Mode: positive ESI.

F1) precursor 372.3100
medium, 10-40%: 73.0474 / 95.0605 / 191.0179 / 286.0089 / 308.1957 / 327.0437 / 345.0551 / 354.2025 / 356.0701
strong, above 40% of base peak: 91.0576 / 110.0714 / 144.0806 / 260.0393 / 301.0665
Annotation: Fragments with one fitting formula: 95.0605 C5H7N2+. No formula scored well. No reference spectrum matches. Eluted at 138 s.

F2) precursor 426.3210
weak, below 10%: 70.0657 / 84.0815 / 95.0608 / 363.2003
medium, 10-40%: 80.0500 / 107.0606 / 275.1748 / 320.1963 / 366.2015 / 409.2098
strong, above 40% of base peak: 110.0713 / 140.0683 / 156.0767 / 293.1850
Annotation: Best ion formula, uncertain: C24H44NO5+. Eluted at 146 s.

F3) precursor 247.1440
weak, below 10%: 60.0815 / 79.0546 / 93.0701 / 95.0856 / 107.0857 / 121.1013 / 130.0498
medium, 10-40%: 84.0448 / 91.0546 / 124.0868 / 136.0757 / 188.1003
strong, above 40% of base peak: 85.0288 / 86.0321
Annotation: Best ion formula, uncertain: C14H19N2O2+. Eluted at 137 s.
Annotated peaks: m/z 60.0815 C3H10N+ | m/z 79.0546 C6H7+ | m/z 84.0448 C4H6NO+ | m/z 85.0288 C4H5O2+ | m/z 91.0546 C7H7+ | m/z 93.0701 C7H9+ | m/z 95.0856 C7H11+ | m/z 107.0857 C8H11+ | m/z 121.1013 C9H13+ | m/z 136.0757 C8H10NO+

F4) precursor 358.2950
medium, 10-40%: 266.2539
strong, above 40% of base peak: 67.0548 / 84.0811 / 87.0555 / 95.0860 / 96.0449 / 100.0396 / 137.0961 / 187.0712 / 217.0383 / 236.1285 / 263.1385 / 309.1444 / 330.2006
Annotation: Best ion formula, uncertain: C20H40NO4+. Eluted at 145 s.

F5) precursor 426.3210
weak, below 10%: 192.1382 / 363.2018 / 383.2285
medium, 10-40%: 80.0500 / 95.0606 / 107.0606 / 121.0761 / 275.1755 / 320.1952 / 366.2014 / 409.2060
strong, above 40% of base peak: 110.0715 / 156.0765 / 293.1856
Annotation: Best ion formula, uncertain: C24H44NO5+. Eluted at 141 s.

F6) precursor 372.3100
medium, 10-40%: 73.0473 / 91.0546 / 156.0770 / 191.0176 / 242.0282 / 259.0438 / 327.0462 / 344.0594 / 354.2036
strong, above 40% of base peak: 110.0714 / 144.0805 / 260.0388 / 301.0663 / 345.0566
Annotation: Fragments with one fitting formula: 91.0546 C7H7+. Possible markers: 91.0546 (benzyl or tropylium). No formula scored well. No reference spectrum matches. Eluted at 146 s.

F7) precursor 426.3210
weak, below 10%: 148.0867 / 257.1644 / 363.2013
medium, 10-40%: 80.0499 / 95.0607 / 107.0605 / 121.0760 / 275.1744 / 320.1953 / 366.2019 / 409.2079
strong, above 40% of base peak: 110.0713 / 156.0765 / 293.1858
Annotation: Best ion formula, uncertain: C24H44NO5+. Eluted at 142 s.

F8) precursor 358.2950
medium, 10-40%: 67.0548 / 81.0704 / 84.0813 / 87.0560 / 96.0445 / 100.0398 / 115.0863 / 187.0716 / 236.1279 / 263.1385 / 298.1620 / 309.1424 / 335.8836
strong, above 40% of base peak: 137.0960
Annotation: Best ion formula, uncertain: C20H40NO4+. This scan alone may not settle the call. Eluted at 143 s.

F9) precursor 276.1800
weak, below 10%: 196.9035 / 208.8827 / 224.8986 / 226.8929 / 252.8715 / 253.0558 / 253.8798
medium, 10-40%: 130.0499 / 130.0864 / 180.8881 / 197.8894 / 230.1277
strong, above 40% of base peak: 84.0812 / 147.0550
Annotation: Likely inorganic or metal-containing ion. This scan alone may not settle the call. Eluted at 137 s.

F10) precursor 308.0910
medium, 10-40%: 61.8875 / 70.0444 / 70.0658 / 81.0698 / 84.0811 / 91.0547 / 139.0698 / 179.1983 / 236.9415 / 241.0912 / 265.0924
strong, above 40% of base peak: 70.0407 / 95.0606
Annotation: Fragments with one fitting formula: 95.0606 C5H7N2+, 91.0547 C7H7+, 84.0811 C5H10N+, 70.0658 C4H8N+. Possible markers: 91.0547 (benzyl or tropylium), 84.0811 (lysine or pipecolate immonium), 70.0658 (proline immonium). No formula scored well. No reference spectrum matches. Eluted at 146 s.

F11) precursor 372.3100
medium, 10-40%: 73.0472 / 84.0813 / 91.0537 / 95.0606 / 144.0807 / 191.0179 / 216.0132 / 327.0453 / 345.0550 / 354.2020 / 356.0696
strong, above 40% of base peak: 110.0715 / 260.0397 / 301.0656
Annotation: Fragments with one fitting formula: 95.0606 C5H7N2+, 84.0813 C5H10N+. Possible markers: 84.0813 (lysine or pipecolate immonium). No formula scored well. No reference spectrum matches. Eluted at 142 s.

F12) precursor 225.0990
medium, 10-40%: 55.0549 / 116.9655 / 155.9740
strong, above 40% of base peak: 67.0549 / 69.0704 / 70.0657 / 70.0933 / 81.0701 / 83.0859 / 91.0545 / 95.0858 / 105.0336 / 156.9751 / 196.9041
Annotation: Fragments with one fitting formula: 95.0858 C7H11+, 91.0545 C7H7+, 83.0859 C6H11+, 81.0701 C6H9+, 70.0657 C4H8N+, 69.0704 C5H9+, 67.0549 C5H7+, 55.0549 C4H7+. Possible markers: 91.0545 (benzyl or tropylium), 70.0657 (proline immonium). No formula scored well. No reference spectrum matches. Eluted at 136 s.

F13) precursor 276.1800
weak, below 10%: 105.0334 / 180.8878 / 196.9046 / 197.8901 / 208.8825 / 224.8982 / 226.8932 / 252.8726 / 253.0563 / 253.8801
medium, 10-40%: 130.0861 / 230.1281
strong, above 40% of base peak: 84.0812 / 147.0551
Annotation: Likely inorganic or metal-containing ion. This scan alone may not settle the call. Eluted at 138 s.

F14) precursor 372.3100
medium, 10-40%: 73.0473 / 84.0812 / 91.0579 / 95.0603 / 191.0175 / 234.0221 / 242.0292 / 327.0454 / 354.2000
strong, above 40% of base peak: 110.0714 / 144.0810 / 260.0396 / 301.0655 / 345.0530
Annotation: Fragments with one fitting formula: 144.0810 C10H10N+, 84.0812 C5H10N+. No formula scored well. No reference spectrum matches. Eluted at 140 s.

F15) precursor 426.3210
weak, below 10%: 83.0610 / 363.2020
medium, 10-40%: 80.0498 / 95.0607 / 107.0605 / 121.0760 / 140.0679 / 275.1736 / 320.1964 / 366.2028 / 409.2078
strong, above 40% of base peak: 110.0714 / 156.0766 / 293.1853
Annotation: Best ion formula, uncertain: C24H44NO5+. Eluted at 143 s.

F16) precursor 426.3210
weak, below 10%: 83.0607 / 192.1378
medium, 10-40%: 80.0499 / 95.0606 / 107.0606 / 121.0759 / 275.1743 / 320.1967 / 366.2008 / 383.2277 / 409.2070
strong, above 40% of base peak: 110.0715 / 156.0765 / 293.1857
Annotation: Best ion formula, uncertain: C24H44NO5+. Eluted at 137 s.

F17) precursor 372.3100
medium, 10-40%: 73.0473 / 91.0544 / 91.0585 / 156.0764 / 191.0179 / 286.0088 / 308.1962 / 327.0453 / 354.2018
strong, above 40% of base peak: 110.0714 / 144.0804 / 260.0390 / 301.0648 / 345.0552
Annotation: Best ion formula, uncertain: C21H42NO4+. This spectrum alone may not be enough to confirm it. Some main peaks are unassigned, so the spectrum may be mixed. Eluted at 145 s.

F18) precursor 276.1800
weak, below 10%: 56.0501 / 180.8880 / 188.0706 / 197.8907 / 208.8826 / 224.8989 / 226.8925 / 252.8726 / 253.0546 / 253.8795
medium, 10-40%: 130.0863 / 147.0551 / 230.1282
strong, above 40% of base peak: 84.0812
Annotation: Likely inorganic or metal-containing ion. This scan alone may not settle the call. Eluted at 142 s.

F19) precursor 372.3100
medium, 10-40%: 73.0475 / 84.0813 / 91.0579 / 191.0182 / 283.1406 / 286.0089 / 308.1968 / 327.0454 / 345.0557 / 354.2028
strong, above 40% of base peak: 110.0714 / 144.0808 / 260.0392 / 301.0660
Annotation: Fragments with one fitting formula: 84.0813 C5H10N+. No formula scored well. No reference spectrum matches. Eluted at 141 s.

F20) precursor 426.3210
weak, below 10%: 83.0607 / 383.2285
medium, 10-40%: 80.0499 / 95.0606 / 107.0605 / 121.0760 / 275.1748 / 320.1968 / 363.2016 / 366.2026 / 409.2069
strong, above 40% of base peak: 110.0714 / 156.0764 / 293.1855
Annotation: Best ion formula, uncertain: C24H44NO5+. Eluted at 138 s.

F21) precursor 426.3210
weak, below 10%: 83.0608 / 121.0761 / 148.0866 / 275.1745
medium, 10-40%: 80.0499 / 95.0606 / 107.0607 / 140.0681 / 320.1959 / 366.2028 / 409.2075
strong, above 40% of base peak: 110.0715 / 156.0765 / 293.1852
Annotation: Best ion formula, uncertain: C24H44NO5+. Eluted at 145 s.

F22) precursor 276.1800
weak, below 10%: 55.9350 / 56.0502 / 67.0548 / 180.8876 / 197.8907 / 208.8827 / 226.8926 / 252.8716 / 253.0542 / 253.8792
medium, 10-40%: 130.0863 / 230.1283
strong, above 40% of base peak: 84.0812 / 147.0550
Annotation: Likely inorganic or metal-containing ion. This scan alone may not settle the call. Eluted at 141 s.

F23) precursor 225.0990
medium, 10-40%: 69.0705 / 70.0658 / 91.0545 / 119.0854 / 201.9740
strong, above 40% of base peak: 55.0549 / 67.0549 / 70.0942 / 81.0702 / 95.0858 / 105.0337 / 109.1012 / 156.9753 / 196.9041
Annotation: Fragments with one fitting formula: 95.0858 C7H11+, 91.0545 C7H7+, 81.0702 C6H9+, 70.0658 C4H8N+, 69.0705 C5H9+, 67.0549 C5H7+, 55.0549 C4H7+. Possible markers: 91.0545 (benzyl or tropylium), 70.0658 (proline immonium). No formula scored well. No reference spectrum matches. Eluted at 138 s.

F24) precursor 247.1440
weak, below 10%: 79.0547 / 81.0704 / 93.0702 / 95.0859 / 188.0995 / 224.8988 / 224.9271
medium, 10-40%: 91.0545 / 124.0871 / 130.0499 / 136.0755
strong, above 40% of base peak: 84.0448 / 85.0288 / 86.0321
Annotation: Best ion formula, uncertain: C14H19N2O2+. Eluted at 136 s.
Annotated peaks: m/z 79.0547 C6H7+ | m/z 81.0704 C6H9+ | m/z 84.0448 C4H6NO+ | m/z 85.0288 C4H5O2+ | m/z 91.0545 C7H7+ | m/z 93.0702 C7H9+ | m/z 95.0859 C7H11+ | m/z 136.0755 C8H10NO+

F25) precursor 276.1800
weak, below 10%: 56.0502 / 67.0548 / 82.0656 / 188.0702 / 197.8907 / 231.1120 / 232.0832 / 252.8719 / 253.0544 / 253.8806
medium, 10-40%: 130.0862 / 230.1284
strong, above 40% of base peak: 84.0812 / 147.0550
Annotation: Likely inorganic or metal-containing ion. This scan alone may not settle the call. Eluted at 145 s.

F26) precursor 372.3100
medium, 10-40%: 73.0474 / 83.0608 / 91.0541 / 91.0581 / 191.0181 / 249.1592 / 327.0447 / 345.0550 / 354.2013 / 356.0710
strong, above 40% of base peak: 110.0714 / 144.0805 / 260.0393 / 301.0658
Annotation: Fragments with one fitting formula: 83.0608 C4H7N2+. No formula scored well. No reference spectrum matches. Eluted at 137 s.

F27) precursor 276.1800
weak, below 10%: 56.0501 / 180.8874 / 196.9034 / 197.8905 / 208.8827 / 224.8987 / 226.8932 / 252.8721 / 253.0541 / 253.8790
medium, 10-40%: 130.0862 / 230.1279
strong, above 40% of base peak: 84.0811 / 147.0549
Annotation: Likely inorganic or metal-containing ion. This scan alone may not settle the call. Eluted at 140 s.

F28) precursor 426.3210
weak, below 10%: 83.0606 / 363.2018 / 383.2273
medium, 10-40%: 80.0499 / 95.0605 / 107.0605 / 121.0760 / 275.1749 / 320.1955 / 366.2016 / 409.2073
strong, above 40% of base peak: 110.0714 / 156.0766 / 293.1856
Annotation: Best ion formula, uncertain: C24H44NO5+. Eluted at 139 s.

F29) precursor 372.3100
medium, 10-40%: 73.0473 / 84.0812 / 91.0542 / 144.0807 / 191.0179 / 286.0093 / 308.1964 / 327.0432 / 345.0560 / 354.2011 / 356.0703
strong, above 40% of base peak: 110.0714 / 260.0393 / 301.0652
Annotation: Fragments with one fitting formula: 84.0812 C5H10N+. Possible markers: 84.0812 (lysine or pipecolate immonium). No formula scored well. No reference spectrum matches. Eluted at 144 s.

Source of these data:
Organism: Papio
MS platform: Q Exactive
Study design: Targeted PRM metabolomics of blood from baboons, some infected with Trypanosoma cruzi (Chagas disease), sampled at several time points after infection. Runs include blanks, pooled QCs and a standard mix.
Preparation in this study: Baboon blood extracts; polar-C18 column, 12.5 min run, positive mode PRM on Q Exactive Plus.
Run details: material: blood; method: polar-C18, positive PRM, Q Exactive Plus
Dataset: Massive UTEP BB Pos PRM 04192019
